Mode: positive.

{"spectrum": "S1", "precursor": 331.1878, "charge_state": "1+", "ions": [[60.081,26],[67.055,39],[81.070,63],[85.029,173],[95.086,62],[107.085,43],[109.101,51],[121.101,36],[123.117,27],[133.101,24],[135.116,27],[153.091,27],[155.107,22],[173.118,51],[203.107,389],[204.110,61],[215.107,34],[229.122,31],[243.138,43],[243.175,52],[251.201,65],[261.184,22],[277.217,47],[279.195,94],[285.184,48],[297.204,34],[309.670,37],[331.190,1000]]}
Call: Ion formula probably C20H27O4+. This scan alone may not settle the call. Estimated probability 0.84. Elutes at 255 s.
Peak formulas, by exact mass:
  67.055 C5H7+
  81.070 C6H9+
  85.029 C4H5O2+
  95.086 C7H11+
  107.085 C8H11+
  109.101 C8H13+
  121.101 C9H13+
  123.117 C9H15+
  133.101 C10H13+
  135.116 C10H15+
  153.091 C9H13O2+
  155.107 C9H15O2+
  173.118 C9H17O3+
  203.107 C13H15O2+
  215.107 C14H15O2+
  229.122 C15H17O2+
  243.138 C16H19O2+ (loss of C4H8O2)
  243.175 C17H23O+ (loss of C3H4O3)
  261.184 C17H25O2+ (loss of C3H2O2)
  285.184 C19H25O2+ (loss of CH2O2)
  331.190 C20H27O4+ (precursor)

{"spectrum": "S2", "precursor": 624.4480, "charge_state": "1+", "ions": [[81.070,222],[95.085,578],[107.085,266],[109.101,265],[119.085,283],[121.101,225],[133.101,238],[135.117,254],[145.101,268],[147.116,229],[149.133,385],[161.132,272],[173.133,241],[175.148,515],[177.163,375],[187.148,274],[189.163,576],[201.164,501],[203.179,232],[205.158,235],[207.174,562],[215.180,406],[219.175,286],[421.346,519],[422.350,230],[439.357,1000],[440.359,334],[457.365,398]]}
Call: The ion is C35H62NO8+. Class: Prenol lipids. Estimated probability 0.99. Elutes at 270 s.
Peak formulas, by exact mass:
  81.070 C6H9+
  95.085 C7H11+
  107.085 C8H11+
  109.101 C8H13+
  119.085 C9H11+
  121.101 C9H13+
  133.101 C10H13+
  135.117 C10H15+
  145.101 C11H13+
  147.116 C11H15+
  149.133 C11H17+
  161.132 C12H17+
  173.133 C13H17+
  175.148 C13H19+
  177.163 C13H21+
  187.148 C14H19+
  189.163 C14H21+
  201.164 C15H21+
  203.179 C15H23+
  205.158 C14H21O+
  207.174 C14H23O+
  215.180 C16H23+
  219.175 C15H23O+
  457.365 C30H49O3+

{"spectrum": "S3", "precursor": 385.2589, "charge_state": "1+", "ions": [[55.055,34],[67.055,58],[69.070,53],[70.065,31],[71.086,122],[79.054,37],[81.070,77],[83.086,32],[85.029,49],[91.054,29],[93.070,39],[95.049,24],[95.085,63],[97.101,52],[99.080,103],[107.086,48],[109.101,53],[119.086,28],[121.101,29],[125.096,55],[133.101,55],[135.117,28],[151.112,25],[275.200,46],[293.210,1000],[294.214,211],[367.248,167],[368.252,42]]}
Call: A weak lead: MG 18:3;O2, C21H36O6, [M+H]+. Estimated probability 0.59. Elutes at 295 s.
Peak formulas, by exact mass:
  67.055 C5H7+
  69.070 C5H9+
  71.086 C5H11+
  81.070 C6H9+
  85.029 C4H5O2+
  95.085 C7H11+
  97.101 C7H13+
  99.080 C6H11O+
  107.086 C8H11+
  109.101 C8H13+
  125.096 C8H13O+
  133.101 C10H13+
  275.200 C18H27O2+
  293.210 C18H29O3+ (loss of C3H8O3)
  367.248 C21H35O5+ (loss of H2O)

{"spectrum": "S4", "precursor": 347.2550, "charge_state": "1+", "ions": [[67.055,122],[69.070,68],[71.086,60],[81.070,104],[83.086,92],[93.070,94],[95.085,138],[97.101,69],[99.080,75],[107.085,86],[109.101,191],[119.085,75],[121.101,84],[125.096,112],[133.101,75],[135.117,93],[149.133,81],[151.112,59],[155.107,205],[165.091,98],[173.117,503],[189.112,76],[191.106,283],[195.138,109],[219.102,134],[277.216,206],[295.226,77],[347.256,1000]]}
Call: Low-mass fragments fit 149.133 C11H17+, 135.117 C10H15+, 133.101 C10H13+, 121.101 C9H13+, 119.085 C9H11+, 109.101 C8H13+, 107.085 C8H11+, 97.101 C7H13+, 95.085 C7H11+, 93.070 C7H9+, 83.086 C6H11+, 81.070 C6H9+, 71.086 C5H11+, 69.070 C5H9+, 67.055 C5H7+. Tentative formulas, best first: C20H36NaO3+ (84% of fragment height). Elutes at 289 s.

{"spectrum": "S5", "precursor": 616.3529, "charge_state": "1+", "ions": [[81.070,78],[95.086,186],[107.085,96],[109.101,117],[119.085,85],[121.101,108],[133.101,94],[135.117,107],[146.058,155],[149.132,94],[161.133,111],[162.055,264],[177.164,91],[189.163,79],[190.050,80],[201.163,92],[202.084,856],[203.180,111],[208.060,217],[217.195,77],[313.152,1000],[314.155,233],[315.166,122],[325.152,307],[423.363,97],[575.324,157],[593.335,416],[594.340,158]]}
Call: Low-mass fragments fit 161.133 C12H17+, 149.132 C11H17+, 135.117 C10H15+, 133.101 C10H13+, 121.101 C9H13+, 119.085 C9H11+, 109.101 C8H13+, 107.085 C8H11+, 95.086 C7H11+, 81.070 C6H9+. Elutes at 264 s.

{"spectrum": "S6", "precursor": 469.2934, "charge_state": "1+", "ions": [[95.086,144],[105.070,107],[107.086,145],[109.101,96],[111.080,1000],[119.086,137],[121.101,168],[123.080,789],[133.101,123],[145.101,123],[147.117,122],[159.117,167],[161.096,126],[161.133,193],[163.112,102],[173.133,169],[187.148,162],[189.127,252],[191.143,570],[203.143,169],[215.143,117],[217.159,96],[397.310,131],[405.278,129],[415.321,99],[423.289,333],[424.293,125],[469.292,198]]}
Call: C29H41O5+; most likely C29H40O5 as [M+H]+. No structure assigned. Estimated probability 0.71. Elutes at 299 s.
Peak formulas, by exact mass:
  95.086 C7H11+
  105.070 C8H9+
  107.086 C8H11+
  109.101 C8H13+
  111.080 C7H11O+
  119.086 C9H11+
  121.101 C9H13+
  123.080 C8H11O+
  133.101 C10H13+
  145.101 C11H13+
  147.117 C11H15+
  159.117 C12H15+
  161.096 C11H13O+
  161.133 C12H17+
  163.112 C11H15O+
  173.133 C13H17+
  187.148 C14H19+
  189.127 C13H17O+
  191.143 C13H19O+
  203.143 C14H19O+
  215.143 C15H19O+
  217.159 C15H21O+
  397.310 C27H41O2+ (loss of C2O3)
  405.278 C28H37O2+ (loss of CH2O2 + H2O)
  423.289 C28H39O3+ (loss of CH2O2)
  469.292 C29H41O5+ (precursor)

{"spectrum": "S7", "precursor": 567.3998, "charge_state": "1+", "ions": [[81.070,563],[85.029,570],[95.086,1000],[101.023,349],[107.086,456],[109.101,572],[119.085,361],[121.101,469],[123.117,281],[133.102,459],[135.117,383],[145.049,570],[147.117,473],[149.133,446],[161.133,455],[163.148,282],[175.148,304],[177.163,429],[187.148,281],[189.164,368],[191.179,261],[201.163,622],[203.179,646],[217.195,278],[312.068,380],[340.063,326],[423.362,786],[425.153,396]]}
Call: Low-mass fragments fit 163.148 C12H19+, 161.133 C12H17+, 149.133 C11H17+, 147.117 C11H15+, 135.117 C10H15+, 133.102 C10H13+, 123.117 C9H15+, 121.101 C9H13+, 119.085 C9H11+, 109.101 C8H13+, 107.086 C8H11+, 101.023 C4H5O3+, 95.086 C7H11+, 85.029 C4H5O2+, 81.070 C6H9+. Tentative formulas, best first: C31H55N2O7+ (96% of fragment height). Elutes at 285 s.

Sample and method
Sample origin: Mus musculus
Acquired on: Q Exactive
Preparation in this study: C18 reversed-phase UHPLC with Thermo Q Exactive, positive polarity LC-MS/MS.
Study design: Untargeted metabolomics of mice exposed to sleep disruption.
Run details: treatment: sleep disruption (group not specified); method: C18 reversed-phase UHPLC, positive mode, Q Exactive; strain: C57BL/6N
Data set: ONR MouseStudy
